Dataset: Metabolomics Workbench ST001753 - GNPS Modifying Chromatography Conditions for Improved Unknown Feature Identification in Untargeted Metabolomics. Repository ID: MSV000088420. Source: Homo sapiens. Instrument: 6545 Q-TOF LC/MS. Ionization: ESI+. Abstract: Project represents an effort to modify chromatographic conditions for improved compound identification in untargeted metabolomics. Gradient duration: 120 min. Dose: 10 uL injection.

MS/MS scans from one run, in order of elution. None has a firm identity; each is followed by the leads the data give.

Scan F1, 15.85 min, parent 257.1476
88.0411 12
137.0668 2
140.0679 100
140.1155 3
The ion is C10H22N2NaO4+. A better scan would help confirm this.
Fragment ions: 140.0679 = C5H11NNaO2+

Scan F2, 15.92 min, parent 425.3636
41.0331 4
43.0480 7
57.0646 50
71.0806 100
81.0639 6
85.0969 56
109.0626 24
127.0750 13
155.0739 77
Best ion formula, uncertain: C26H49O4+. Much of the strong signal is not assigned to this ion.

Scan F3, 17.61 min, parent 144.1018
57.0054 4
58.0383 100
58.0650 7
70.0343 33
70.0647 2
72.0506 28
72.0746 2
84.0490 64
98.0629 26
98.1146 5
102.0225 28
Best ion formula, uncertain: C7H14NO2+. Much of the strong signal is not assigned to this ion.
